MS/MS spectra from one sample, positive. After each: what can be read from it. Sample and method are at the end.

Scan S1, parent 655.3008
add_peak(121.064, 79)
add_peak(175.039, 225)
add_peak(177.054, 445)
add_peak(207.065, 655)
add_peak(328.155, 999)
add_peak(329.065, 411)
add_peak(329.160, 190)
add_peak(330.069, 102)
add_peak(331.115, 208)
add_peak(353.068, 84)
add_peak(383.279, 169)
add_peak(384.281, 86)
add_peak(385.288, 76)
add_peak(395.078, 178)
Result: Tentative composition C38H43N2O8+. It comes off at 281 s.

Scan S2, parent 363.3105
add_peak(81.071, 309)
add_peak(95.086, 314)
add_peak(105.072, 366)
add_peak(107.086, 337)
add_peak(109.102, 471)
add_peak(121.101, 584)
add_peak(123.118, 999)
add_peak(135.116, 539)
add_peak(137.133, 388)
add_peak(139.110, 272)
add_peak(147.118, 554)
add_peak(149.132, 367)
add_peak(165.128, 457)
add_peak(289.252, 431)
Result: Tentative composition C20H43O5+. It comes off at 288 s.

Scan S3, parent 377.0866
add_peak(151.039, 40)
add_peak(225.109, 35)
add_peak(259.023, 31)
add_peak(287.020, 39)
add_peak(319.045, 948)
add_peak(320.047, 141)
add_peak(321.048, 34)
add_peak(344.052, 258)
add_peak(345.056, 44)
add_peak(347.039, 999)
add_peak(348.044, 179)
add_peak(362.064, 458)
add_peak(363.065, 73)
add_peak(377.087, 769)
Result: Tentatively Limocitrol, COc1cc(-c2oc3c(OC)c(O)c(OC)c(O)c3c(=O)c2O)ccc1O or a related isomer (C18H16O9, [M+H]+). Class: Flavonoids. It comes off at 304 s.

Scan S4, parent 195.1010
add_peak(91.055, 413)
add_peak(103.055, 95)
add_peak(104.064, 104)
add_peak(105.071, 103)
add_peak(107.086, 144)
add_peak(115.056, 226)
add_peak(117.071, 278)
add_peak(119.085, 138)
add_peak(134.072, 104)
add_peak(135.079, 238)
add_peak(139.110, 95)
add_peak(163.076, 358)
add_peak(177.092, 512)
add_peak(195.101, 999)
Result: Mass differences fit CH4O to 163.076, C2H4O2 to 135.079. The ion is C11H15O3+. Another ion of the same compound would help confirm this. It comes off at 309 s.

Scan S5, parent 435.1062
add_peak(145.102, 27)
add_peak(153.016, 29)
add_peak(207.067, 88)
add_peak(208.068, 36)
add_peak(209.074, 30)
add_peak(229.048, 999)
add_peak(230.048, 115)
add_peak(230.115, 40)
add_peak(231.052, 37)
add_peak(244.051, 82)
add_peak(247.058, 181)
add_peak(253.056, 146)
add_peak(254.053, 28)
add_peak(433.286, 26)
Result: Tentative composition C24H19O8+. A better scan would help confirm this. It comes off at 306 s.

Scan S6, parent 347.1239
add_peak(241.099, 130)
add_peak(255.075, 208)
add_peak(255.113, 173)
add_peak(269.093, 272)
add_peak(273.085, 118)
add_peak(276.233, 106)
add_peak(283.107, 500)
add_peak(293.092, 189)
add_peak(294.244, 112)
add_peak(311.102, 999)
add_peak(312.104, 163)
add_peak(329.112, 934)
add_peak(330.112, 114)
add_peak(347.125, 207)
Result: Mass differences fit 3 H2O to 293.092, CH2O2 + H2O to 283.107. The ion is C17H19N2O6+. A better scan would help confirm this. It comes off at 234 s.

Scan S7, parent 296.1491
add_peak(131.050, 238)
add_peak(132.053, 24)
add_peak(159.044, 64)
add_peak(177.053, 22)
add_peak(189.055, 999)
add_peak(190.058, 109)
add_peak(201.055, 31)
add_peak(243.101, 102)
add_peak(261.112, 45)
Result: C15H22NO5+; most likely C15H18O5 as [M+NH4]+. No structure assigned. Some main peaks are unassigned, so the spectrum may be mixed. It comes off at 260 s.

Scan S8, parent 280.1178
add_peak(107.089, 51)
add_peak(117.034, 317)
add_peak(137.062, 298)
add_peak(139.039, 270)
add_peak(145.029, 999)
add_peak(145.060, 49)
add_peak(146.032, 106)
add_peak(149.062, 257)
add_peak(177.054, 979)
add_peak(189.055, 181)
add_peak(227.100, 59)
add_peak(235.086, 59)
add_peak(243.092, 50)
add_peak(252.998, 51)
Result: Mass differences fit C3H9NO2 to 189.055. Fragments with one fitting formula: 139.039 C7H7O3+. No formula scored well. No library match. It comes off at 218 s.

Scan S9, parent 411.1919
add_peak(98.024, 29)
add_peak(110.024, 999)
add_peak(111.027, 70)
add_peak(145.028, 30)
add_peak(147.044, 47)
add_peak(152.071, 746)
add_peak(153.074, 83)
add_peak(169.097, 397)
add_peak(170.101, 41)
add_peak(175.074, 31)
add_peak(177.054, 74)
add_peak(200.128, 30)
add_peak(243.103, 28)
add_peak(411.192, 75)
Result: C23H27N2O5+; most likely C23H26N2O5 as [M+H]+. No structure assigned. It comes off at 213 s.

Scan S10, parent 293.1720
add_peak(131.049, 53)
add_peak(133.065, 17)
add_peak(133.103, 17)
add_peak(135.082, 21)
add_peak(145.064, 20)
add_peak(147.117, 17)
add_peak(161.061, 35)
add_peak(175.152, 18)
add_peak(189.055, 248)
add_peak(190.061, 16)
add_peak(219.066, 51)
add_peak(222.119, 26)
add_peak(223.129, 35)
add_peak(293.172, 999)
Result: Tentative composition C15H26NaO4+. A better scan would help confirm this. It comes off at 261 s.

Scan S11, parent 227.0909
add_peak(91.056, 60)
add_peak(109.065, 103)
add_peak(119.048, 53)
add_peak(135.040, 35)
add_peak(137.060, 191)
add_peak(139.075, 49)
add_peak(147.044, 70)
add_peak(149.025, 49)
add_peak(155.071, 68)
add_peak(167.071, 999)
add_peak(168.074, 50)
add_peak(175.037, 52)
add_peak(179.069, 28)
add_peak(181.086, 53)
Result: Mass differences fit C2H4O2 to 167.071. C11H15O5+; most likely C11H14O5 as [M+H]+. No structure assigned. It comes off at 221 s.

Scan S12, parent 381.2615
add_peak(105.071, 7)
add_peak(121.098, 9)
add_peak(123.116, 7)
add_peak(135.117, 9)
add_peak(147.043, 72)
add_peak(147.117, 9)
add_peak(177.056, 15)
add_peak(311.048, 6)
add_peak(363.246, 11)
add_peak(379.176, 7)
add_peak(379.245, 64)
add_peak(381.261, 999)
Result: Fragments with one fitting formula: 147.117 C11H15+, 135.117 C10H15+. No formula scored well. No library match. It comes off at 267 s.

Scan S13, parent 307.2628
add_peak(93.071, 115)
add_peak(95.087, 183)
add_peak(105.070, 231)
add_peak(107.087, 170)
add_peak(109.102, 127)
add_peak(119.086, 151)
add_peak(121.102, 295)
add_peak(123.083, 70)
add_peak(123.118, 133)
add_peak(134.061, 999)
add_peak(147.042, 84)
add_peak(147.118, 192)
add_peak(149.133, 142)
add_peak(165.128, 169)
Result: Fragments with one fitting formula: 165.128 C11H17O+, 149.133 C11H17+, 121.102 C9H13+, 119.086 C9H11+, 109.102 C8H13+, 105.070 C8H9+. No formula scored well. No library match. It comes off at 289 s.

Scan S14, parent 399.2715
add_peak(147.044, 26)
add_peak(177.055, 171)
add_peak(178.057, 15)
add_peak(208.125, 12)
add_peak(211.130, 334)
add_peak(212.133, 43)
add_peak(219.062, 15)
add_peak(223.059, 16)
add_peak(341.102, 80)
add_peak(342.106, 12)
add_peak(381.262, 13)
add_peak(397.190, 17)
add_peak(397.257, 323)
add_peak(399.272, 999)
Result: Tentative composition C20H40NaO6+. It comes off at 257 s.

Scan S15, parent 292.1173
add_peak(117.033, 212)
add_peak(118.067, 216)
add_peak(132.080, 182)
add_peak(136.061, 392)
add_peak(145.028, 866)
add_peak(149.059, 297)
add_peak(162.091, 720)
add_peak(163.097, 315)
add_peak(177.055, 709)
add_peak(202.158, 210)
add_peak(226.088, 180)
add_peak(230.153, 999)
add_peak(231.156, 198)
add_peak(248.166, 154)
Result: Tentative composition C15H18NO5+. A better scan would help confirm this. It comes off at 240 s.

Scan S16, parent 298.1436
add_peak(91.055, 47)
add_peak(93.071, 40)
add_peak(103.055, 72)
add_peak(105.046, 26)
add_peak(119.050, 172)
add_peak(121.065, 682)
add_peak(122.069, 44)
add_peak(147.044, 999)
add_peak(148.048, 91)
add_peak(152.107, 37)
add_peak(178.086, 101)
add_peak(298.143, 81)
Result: Likely CN(CCc1ccc(O)cc1)C(=O)C=Cc1ccc(O)cc1 (C18H19NO3, [M+H]+). It comes off at 275 s.
Possible structures for C18H19NO3 [M+H]+ (probability): CN(CCc1ccc(O)cc1)C(=O)C=Cc1ccc(O)cc1 0.72; other 0.28

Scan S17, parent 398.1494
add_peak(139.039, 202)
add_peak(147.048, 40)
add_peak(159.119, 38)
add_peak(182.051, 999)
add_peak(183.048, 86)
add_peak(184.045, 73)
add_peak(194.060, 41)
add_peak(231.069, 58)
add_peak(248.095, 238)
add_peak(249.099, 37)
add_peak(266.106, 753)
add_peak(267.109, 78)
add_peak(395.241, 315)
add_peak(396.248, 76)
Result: Tentatively 2-Methylthioribosyl-trans-zeatin, CSc1nc(NCC=C(C)CO)c2ncn(C3OC(CO)C(O)C3O)c2n1 (C16H23N5O5S, [M+H]+). It comes off at 241 s.
Possible structures for C16H23N5O5S [M+H]+ (probability): 2-Methylthioribosyl-trans-zeatin, CSc1nc(NCC=C(C)CO)c2ncn(C3OC(CO)C(O)C3O)c2n1 0.67; other 0.33

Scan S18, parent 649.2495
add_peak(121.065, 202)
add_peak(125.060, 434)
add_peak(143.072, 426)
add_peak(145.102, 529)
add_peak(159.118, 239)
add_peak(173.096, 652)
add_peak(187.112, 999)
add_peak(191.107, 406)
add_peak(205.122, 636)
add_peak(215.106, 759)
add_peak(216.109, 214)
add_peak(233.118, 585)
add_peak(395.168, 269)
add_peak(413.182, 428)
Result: Tentative composition C32H41O14+. It comes off at 310 s.

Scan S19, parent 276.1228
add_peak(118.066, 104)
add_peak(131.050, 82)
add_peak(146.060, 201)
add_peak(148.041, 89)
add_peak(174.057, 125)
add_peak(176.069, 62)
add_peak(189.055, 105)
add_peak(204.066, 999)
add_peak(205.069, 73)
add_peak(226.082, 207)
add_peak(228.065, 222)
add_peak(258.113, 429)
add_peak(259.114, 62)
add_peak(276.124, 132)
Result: Mass differences fit H2O to 258.113. Tentative composition C15H18NO4+. This spectrum alone may not be enough to confirm it. It comes off at 229 s.

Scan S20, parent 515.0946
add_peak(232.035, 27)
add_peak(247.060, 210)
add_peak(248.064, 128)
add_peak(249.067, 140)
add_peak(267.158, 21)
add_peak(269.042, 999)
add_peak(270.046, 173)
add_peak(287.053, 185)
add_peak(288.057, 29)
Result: Likely Isopimpinellin, COc1c2ccoc2c(OC)c2oc(=O)ccc12 (C13H10O5, [2M+Na]+). Class: Coumarins and derivatives. Another ion of the same compound would help confirm this. It comes off at 316 s.

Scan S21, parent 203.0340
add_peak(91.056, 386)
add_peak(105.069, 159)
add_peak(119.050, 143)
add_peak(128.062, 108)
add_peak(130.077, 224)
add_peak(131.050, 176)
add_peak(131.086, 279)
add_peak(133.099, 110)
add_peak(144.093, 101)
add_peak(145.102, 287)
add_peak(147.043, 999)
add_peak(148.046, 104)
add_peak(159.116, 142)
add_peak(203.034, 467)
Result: C11H7O4+; most likely C11H6O4 as [M+H]+. No structure assigned. Some main peaks are unassigned, so the spectrum may be mixed. It comes off at 267 s.

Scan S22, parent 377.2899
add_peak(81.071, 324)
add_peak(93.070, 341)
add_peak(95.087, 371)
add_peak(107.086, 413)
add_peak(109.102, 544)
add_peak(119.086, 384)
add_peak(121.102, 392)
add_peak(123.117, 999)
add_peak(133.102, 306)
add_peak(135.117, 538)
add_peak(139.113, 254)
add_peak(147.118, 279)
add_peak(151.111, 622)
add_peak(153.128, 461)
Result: Tentative composition C20H41O6+. It comes off at 257 s.

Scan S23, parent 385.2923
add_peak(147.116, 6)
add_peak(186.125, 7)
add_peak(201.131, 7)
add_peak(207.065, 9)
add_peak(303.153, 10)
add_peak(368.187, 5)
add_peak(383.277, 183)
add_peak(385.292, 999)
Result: No formula scored well. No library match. It comes off at 285 s.

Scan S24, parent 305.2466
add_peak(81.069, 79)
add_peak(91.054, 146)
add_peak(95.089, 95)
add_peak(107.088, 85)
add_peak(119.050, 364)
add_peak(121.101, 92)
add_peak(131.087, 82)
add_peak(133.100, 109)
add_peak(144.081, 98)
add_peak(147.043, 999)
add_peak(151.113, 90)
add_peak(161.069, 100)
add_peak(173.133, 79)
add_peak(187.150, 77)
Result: Fragments with one fitting formula: 173.133 C13H17+, 121.101 C9H13+, 91.054 C7H7+. No formula scored well. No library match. It comes off at 258 s.

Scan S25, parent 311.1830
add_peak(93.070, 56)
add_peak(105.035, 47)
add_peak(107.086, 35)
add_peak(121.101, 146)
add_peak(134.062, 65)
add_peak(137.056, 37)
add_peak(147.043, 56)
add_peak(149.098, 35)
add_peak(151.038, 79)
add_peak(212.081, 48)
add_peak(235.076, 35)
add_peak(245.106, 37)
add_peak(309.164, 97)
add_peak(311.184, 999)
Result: Fragments with one fitting formula: 121.101 C9H13+, 93.070 C7H9+. No formula scored well. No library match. It comes off at 218 s.

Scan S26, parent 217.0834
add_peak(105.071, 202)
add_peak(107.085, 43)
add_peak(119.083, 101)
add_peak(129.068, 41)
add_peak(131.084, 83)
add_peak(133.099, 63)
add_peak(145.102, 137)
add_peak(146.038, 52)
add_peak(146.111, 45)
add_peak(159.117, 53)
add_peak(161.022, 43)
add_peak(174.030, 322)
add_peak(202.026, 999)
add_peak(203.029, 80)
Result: The ion is C11H14NaO3+. Another ion of the same compound would help confirm this. Some main peaks are unassigned, so the spectrum may be mixed. It comes off at 310 s.

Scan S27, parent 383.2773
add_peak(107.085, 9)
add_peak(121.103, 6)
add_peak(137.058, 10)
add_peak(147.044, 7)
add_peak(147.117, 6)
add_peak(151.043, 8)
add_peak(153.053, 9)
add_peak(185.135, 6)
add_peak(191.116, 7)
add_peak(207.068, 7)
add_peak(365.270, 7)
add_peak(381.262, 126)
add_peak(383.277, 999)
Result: The ion is C20H40NaO5+. Another ion of the same compound would help confirm this. It comes off at 294 s.

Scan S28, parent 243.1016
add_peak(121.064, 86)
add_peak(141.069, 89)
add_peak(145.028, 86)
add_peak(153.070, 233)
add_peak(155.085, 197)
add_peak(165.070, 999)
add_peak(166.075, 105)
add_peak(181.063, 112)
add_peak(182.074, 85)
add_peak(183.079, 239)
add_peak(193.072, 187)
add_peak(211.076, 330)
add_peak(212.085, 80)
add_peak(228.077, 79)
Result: Mass differences fit CH4O to 211.076. Tentative composition C15H15O3+. Another ion of the same compound would help confirm this. It comes off at 215 s.

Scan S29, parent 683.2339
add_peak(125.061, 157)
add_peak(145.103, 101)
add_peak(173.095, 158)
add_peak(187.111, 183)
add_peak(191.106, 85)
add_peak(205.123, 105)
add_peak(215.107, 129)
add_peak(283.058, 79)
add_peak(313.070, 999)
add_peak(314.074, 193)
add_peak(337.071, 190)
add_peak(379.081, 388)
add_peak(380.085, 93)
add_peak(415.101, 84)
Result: C35H39O14+; most likely C35H38O14 as [M+H]+. No structure assigned. It comes off at 309 s.

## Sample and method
Source given for the study: food metagenome
Instrument: maXis
Method: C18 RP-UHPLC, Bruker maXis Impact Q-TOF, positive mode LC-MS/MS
Extract: ethanol
Material: food and beverage
Study: Global Foodomics dataset 3500
Accession: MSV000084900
